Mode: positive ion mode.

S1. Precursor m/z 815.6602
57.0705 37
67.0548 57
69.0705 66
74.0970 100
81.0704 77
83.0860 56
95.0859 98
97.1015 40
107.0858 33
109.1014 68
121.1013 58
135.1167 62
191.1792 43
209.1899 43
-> By mass alone: 109.1014 C8H13+, 107.0858 C8H11+, 97.1015 C7H13+, 95.0859 C7H11+, 83.0860 C6H11+, 81.0704 C6H9+, 74.0970 C4H12N+. No confident formula. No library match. Observed at 11.3 min.

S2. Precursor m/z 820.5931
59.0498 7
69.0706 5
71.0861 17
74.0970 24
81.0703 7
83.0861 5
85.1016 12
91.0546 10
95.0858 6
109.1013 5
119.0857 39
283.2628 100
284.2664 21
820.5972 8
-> By mass alone: 119.0857 C9H11+, 109.1013 C8H13+, 95.0858 C7H11+, 91.0546 C7H7+, 85.1016 C6H13+, 81.0703 C6H9+. No confident formula. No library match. Observed at 11.3 min.

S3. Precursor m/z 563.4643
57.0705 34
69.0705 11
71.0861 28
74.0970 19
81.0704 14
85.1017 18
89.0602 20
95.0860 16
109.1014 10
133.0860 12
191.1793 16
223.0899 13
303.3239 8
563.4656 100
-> By mass alone: 109.1014 C8H13+, 95.0860 C7H11+, 89.0602 C4H9O2+, 85.1017 C6H13+, 81.0704 C6H9+, 71.0861 C5H11+. No confident formula. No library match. Observed at 11.3 min.

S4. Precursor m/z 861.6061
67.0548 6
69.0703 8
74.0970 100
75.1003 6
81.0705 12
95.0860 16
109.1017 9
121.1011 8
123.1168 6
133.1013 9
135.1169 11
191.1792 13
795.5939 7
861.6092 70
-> By mass alone: 109.1017 C8H13+, 95.0860 C7H11+, 74.0970 C4H12N+, 69.0703 C5H9+. No confident formula. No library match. Observed at 11.3 min.

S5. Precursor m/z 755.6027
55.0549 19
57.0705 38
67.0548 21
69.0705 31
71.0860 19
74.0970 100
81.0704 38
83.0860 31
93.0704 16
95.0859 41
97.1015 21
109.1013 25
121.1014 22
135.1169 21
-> By mass alone: 109.1013 C8H13+, 97.1015 C7H13+, 95.0859 C7H11+, 93.0704 C7H9+, 83.0860 C6H11+, 81.0704 C6H9+, 74.0970 C4H12N+, 71.0860 C5H11+. No confident formula. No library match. Observed at 11.3 min.

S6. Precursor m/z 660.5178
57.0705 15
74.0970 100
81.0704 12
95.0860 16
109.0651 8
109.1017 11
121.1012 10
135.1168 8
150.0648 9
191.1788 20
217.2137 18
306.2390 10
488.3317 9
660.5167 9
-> Best ion formula, uncertain: C38H71NNaO6+. This ion alone may not settle the call. Observed at 11.3 min.
Peak formulas, by exact mass: 660.5167: C38H71NNaO6+ (precursor) | 191.1788: C14H23+ | 109.1017: C8H13+ | 109.0651: C7H9O+ | 95.0860: C7H11+ | 81.0704: C6H9+ | 74.0970: C4H12N+ | 57.0705: C4H9+

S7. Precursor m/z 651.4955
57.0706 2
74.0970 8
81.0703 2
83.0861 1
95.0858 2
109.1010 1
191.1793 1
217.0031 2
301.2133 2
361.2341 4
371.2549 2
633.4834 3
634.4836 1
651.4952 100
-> Ion formula C40H68NaO5+; adduct and structure open. Observed at 11.3 min.

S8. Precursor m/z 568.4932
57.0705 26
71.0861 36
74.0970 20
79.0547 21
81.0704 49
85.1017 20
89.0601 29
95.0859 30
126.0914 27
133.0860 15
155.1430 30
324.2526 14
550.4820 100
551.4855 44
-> Best ion formula, uncertain: C34H66NO5+. Observed at 11.3 min.
Peak formulas, by exact mass: 155.1430: C10H19O+ | 95.0859: C7H11+ | 85.1017: C6H13+ | 81.0704: C6H9+ | 79.0547: C6H7+ | 71.0861: C5H11+ | 57.0705: C4H9+

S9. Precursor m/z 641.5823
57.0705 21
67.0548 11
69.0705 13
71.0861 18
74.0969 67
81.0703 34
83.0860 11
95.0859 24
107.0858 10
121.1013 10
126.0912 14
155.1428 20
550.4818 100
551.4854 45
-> By mass alone: 155.1428 C10H19O+, 126.0912 C7H12NO+, 107.0858 C8H11+, 95.0859 C7H11+, 83.0860 C6H11+, 81.0703 C6H9+, 74.0969 C4H12N+, 71.0861 C5H11+. No confident formula. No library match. Observed at 11.3 min.

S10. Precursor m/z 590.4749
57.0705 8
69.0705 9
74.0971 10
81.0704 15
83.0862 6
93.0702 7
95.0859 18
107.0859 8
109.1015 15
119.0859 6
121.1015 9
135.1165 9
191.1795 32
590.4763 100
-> By mass alone: 119.0859 C9H11+, 109.1015 C8H13+, 107.0859 C8H11+, 95.0859 C7H11+, 93.0702 C7H9+, 81.0704 C6H9+. No confident formula. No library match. Observed at 11.4 min.

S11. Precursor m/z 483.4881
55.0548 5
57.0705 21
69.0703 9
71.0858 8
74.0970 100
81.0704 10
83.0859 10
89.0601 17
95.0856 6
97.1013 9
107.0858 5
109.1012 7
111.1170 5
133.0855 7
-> Best ion formula, uncertain: C30H63N2O2+. Observed at 11.4 min.
Peak formulas, by exact mass: 111.1170: C8H15+ | 109.1012: C8H13+ | 107.0858: C8H11+ | 97.1013: C7H13+ | 95.0856: C7H11+ | 83.0859: C6H11+ | 81.0704: C6H9+ | 74.0970: C4H12N+ | 71.0858: C5H11+ | 69.0703: C5H9+ | 57.0705: C4H9+ | 55.0548: C4H7+

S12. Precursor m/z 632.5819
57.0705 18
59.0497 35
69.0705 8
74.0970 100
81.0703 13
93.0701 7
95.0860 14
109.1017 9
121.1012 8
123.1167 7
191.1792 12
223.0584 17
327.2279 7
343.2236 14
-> By mass alone: 109.1017 C8H13+, 95.0860 C7H11+, 93.0701 C7H9+, 81.0703 C6H9+, 74.0970 C4H12N+. No confident formula. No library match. Observed at 11.4 min.

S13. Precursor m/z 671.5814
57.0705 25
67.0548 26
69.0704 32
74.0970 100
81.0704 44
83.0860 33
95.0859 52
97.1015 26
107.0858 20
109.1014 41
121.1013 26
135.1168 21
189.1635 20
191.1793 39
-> By mass alone: 109.1014 C8H13+, 107.0858 C8H11+, 97.1015 C7H13+, 95.0859 C7H11+, 83.0860 C6H11+, 81.0704 C6H9+, 74.0970 C4H12N+, 69.0704 C5H9+. No confident formula. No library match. Observed at 11.4 min.

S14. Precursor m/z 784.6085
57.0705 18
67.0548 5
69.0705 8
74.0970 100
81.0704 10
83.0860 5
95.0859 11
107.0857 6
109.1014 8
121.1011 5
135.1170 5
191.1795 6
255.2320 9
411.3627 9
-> By mass alone: 109.1014 C8H13+, 107.0857 C8H11+, 95.0859 C7H11+, 83.0860 C6H11+, 81.0704 C6H9+, 74.0970 C4H12N+, 67.0548 C5H7+. No confident formula. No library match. Observed at 11.4 min.

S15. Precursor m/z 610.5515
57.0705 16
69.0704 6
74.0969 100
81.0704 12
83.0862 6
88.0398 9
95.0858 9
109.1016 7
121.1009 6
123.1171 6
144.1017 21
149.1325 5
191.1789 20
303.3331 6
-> By mass alone: 149.1325 C11H17+, 144.1017 C7H14NO2+, 109.1016 C8H13+, 95.0858 C7H11+, 88.0398 C3H6NO2+, 81.0704 C6H9+, 74.0969 C4H12N+, 69.0704 C5H9+. No confident formula. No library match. Observed at 11.4 min.

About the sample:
Source given for the study: environmental samples
Mass spectrometer: Q Exactive HF
Preparation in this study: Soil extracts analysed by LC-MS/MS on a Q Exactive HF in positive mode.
Method: positive mode LC-MS/MS, Q Exactive HF
Material: forest soil
Setting: forest
Project: Tuebingen Forest Soil Meta-Metabolome
MassIVE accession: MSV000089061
